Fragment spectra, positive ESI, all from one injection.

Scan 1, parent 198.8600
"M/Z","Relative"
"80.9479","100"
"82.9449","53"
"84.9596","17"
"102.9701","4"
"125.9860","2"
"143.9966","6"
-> Likely inorganic or metal-containing ion. RT = 0.8 min

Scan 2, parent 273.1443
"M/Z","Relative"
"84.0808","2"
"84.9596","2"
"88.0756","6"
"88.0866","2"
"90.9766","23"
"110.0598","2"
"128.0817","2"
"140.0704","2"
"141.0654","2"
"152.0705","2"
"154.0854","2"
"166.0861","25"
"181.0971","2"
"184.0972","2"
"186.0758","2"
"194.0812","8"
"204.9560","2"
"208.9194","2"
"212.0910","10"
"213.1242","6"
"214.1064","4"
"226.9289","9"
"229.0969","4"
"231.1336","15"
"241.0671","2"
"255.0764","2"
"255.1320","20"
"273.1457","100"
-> Precursor loses C2H2O to 231.1336, C2H4O2 to 213.1242. Small ions: 166.0861 C9H12NO2+, 152.0705 C8H10NO2+, 141.0654 C6H9N2O2+, 140.0704 C7H10NO2+, 128.0817 C5H10N3O+, 110.0598 C6H8NO+, 88.0866 C3H10N3+, 88.0756 C4H10NO+, 84.0808 C5H10N+. RT = 0.9 min

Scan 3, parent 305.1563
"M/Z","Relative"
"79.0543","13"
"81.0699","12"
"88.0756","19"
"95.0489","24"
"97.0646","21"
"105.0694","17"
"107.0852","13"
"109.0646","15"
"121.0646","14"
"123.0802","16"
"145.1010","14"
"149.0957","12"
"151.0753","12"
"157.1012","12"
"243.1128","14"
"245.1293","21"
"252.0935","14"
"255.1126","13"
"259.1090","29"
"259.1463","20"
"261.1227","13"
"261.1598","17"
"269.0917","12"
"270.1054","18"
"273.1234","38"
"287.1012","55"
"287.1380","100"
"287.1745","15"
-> Small ions: 157.1012 C12H13+, 151.0753 C9H11O2+, 149.0957 C10H13O+, 145.1010 C11H13+, 123.0802 C8H11O+, 121.0646 C8H9O+, 109.0646 C7H9O+, 107.0852 C8H11+, 105.0694 C8H9+, 97.0646 C6H9O+, 95.0489 C6H7O+, 88.0756 C4H10NO+, 81.0699 C6H9+, 79.0543 C6H7+. RT = 2.9 min
